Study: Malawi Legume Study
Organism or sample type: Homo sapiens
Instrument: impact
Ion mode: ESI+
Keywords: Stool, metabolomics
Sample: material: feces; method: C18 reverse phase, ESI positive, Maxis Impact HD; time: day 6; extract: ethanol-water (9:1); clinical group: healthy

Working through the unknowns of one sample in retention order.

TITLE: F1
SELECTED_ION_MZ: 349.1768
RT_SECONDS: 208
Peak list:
(124.0805,11)
(140.0740,10)
(157.0988,9) = C7H13N2O2+
(189.1099,9)
(242.0861,10)
(257.0806,11) = C15H13O4+
(257.1267,91)
(258.1290,24)
(259.1306,9)
(285.1191,10)
(286.1281,10)
(303.1346,100) = C16H19N2O4+
(304.1492,34)
(317.1783,10)
-> Ion C18H25N2O5+, likely [M+H]+ of C18H24N2O5; structure open. This scan alone may not settle the call. (p = 0.72)

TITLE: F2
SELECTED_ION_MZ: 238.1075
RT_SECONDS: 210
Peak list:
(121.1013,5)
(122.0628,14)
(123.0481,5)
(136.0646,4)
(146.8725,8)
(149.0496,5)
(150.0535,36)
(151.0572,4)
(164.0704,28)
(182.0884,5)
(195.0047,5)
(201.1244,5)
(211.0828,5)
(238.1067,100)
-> Tentative composition C12H16NO4+.

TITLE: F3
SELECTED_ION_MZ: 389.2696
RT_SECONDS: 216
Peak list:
(133.1012,22) = C10H13+
(145.1005,20) = C11H13+
(157.1006,20) = C12H13+
(169.1017,16) = C13H13+
(183.1185,17) = C14H15+
(198.1353,12)
(225.1572,11)
(249.1624,11)
(335.2358,29) = C24H31O+
(353.2485,100) = C24H33O2+
(354.2515,37)
(371.2544,100)
(372.2609,34)
(387.2320,16)
-> Ion formula C24H37O4+; adduct and structure open. Class: Steroids and steroid derivatives. (p = 1.00).
Chance of each structure: 3,12-Diketocholanic acid, CC(CCC(=O)O)C1CCC2C3CCC4CC(=O)CCC4(C)C3CC(=O)C12C as [M+H]+ 7%; 3beta,7alpha,12alpha-Trihydroxychol-5-en-24-oic Acid, CC(CCC(=O)O)C1CCC2C3C(O)C=C4CC(O)CCC4(C)C3CC(O)C12C as [M+H-H2O]+ 4%; none of these 89%

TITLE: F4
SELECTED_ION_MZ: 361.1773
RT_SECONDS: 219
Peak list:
(163.0748,18) = C10H11O2+
(199.1264,13) = C13H15N2+
(210.0914,24) = C14H12NO+
(211.0858,16)
(216.2152,13)
(255.1144,100) = C15H15N2O2+
(256.1199,27)
(297.1253,44) = C17H17N2O3+
(303.1486,15)
(315.0996,18)
(315.1339,71) = C17H19N2O4+
(324.1327,18)
(343.1694,35) = C19H23N2O4+
(359.2286,15)
-> [M+H]+ of C19H24N2O5; best candidate, uncertain: CCOC(=O)C(=NO)C1=NC2(CCCC2)Cc2cc(OC)c(OC)cc21. (p = 0.68).
Chance of each structure for C19H24N2O5 [M+H]+: CCOC(=O)C(=NO)C1=NC2(CCCC2)Cc2cc(OC)c(OC)cc21 68%; none of these 32%

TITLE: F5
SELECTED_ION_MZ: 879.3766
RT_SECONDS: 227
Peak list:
(177.0558,100) = C10H9O3+
(209.1539,10) = C13H21O2+
(290.1107,7) = C8H20NO10+
(301.1543,9)
(323.0930,30)
(324.1399,9)
(361.0514,7)
(439.1856,18)
(512.9825,8)
(554.6570,9)
(615.2316,30)
(808.7133,9)
(856.0490,8)
(879.3722,31)
-> Tentative composition C48H55N4O12+. This scan alone may not settle the call. (p = 0.71)

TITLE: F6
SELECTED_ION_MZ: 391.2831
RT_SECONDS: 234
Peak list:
(133.1026,8) = C10H13+
(145.1022,8) = C11H13+
(159.1162,4)
(161.1336,7) = C12H17+
(207.1378,4) = C13H19O2+
(213.1618,7)
(313.2120,4)
(337.2526,14) = C24H33O+
(355.2179,5)
(355.2632,100) = C24H35O2+
(356.2674,23)
(373.2737,30) = C24H37O3+
(374.2739,7)
(391.2809,7)
-> [M+H-H2O]+ of C24H40O5; probably cholic acid, CC(CCC(=O)O)C1CCC2C3C(O)CC4CC(O)CCC4(C)C3CC(O)C12C or a near isomer. (p = 0.74).
Chance of each structure: cholic acid, CC(CCC(=O)O)C1CCC2C3C(O)CC4CC(O)CCC4(C)C3CC(O)C12C as [M+H-H2O]+ 35%; CC(CCC(=O)O)C1CCC2C3CCC4CC(O)CCC4(C)C34OC4CC12C as [M+H]+ 4%; 3beta-Hydroxy-11-oxo-5beta-cholan-24-oic Acid, CC(CCC(=O)O)C1CCC2C3CCC4CC(O)CCC4(C)C3C(=O)CC12C as [M+H]+ 4%; CC(CCC(=O)O)C1CCC2C3C(O)CC4CC(O)CCC4(C)C3C(O)CC12C as [M+H-H2O]+ 4%; 3alpha,12alpha,15alpha-Trihydroxy-5beta-cholan-24-oic Acid, CC(CCC(=O)O)C1CC(O)C2C3CCC4CC(O)CCC4(C)C3CC(O)C12C as [M+H-H2O]+ 4%; none of these 49%

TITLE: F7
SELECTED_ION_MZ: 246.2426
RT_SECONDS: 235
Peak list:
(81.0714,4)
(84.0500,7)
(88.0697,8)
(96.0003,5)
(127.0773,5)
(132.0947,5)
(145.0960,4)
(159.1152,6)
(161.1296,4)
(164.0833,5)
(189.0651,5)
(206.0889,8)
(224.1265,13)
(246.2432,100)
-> Tentative composition C14H32NO2+. This scan alone may not settle the call.

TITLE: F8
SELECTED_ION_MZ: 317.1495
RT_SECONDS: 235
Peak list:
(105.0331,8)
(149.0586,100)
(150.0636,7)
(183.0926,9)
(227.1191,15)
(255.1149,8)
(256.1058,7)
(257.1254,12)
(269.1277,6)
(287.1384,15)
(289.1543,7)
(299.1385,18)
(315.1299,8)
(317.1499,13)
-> Tentative composition C17H21N2O4+.

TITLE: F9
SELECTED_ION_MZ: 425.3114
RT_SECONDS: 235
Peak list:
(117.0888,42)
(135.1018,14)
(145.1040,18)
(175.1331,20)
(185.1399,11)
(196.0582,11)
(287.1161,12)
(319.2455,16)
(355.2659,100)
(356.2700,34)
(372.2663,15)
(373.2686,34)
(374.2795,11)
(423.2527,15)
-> Tentative composition C21H45O8+. This scan alone may not settle the call. Much of the strong signal is not assigned to this ion.

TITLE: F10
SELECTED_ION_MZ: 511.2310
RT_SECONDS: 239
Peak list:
(130.0832,11)
(138.9908,10)
(209.1535,10)
(271.2073,11)
(305.9059,11)
(337.1006,12) = C13H21O8S+
(413.2277,31)
(413.2661,100) = C24H38NaO4+
(414.2698,31)
(428.9225,16)
(431.2765,20) = C24H40NaO5+
(432.2911,15)
(441.7353,12)
(457.7264,10)
-> Tentative composition C24H40NaO8S+. (p = 0.54)

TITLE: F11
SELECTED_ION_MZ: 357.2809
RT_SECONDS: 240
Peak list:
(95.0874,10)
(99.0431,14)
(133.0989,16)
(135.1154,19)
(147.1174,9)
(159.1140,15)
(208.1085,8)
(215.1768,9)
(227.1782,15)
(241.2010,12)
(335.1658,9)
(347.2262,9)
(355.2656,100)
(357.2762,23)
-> Ion formula C24H37O2+; adduct and structure open. This scan alone may not settle the call.

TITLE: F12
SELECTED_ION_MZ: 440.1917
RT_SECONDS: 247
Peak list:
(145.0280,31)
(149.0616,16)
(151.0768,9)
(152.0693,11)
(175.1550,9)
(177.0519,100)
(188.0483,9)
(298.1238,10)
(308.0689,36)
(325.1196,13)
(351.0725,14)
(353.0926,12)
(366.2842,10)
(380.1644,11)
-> Tentative composition C21H30NO9+. Much of the strong signal is not assigned to this ion.

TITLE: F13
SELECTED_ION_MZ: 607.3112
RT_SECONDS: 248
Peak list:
(148.0766,18) = C9H10NO+
(166.0862,87) = C9H12NO2+
(167.0894,9)
(273.1599,19)
(290.1574,10) = C20H20NO+
(291.1700,79)
(357.1460,13)
(369.2232,9)
(452.1982,9)
(480.2169,19)
(571.2640,9)
(587.2790,13)
(605.2956,24)
(607.3165,100) = C33H43N4O7+ precursor
-> Tentative composition C33H43N4O7+. (p = 0.76)

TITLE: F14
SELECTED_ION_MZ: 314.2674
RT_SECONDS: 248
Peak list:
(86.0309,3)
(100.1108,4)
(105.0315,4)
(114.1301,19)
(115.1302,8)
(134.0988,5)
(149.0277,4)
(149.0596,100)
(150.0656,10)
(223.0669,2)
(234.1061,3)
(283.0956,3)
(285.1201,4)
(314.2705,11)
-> Tentative composition C18H36NO3+. This scan alone may not settle the call.

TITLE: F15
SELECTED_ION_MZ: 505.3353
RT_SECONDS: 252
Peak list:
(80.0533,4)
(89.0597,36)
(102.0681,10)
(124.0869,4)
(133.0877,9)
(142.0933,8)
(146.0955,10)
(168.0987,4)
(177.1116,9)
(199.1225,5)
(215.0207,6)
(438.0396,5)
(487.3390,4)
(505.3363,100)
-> Tentative composition C29H46NO6+. What was isolated is the M+1 isotope of that ion. (p = 0.68)
